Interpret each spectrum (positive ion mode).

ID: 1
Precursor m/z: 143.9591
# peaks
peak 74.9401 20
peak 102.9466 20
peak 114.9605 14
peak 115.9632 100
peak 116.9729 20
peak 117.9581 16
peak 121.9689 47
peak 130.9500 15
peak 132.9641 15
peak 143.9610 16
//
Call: Likely inorganic or metal-containing ion. Eluted at 794 s.

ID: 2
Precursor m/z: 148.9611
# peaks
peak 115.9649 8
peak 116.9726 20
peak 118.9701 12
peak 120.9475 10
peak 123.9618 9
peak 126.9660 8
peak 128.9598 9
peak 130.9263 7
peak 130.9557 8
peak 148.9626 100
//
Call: Likely inorganic or metal-containing ion. Eluted at 796 s.

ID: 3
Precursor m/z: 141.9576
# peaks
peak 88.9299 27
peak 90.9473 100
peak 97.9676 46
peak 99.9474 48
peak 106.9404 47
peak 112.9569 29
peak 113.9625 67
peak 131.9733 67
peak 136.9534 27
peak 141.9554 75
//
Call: Likely inorganic or metal-containing ion. Eluted at 802 s.

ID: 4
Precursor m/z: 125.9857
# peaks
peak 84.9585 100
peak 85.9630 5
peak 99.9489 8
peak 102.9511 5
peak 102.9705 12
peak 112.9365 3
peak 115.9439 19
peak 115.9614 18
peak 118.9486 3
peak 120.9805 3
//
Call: Probably not a sample metabolite as such: calcium adduct ion, CaC3H4NO2+. Eluted at 806 s.

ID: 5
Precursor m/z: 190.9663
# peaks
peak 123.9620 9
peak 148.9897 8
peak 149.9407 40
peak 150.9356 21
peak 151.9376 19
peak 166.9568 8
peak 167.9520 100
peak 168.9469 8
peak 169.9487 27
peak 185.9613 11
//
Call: Likely inorganic or metal-containing ion. Eluted at 808 s.

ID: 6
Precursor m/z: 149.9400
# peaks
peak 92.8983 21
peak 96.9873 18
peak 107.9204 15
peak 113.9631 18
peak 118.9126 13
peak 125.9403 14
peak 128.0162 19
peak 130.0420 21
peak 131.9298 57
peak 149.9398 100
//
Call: Likely inorganic or metal-containing ion. Eluted at 809 s.

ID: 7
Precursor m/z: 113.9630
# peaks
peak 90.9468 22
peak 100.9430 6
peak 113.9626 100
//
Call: Likely inorganic or metal-containing ion. A better scan would help confirm this. Eluted at 827 s.

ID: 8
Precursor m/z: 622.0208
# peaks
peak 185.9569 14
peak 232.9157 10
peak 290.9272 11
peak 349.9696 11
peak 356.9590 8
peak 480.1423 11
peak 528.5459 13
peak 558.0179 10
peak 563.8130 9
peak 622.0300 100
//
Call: Likely inorganic or metal-containing ion. Eluted at 830 s.

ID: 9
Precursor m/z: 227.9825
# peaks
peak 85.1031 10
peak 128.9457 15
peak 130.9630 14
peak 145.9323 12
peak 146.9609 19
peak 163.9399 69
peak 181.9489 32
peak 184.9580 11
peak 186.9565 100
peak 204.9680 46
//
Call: Likely inorganic or metal-containing ion. Eluted at 840 s.

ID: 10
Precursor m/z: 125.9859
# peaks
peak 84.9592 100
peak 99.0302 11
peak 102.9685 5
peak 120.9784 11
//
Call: Probably not a sample metabolite as such: calcium adduct ion, CaC3H4NO2+. Eluted at 855 s.

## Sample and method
MS platform: maXis
Method: maXis
Material: erucamide
Run type: standard
Title: Standards and Controls Relating to Belizean Sediment Metabolome Analysis
Keywords: Sediment metabolome
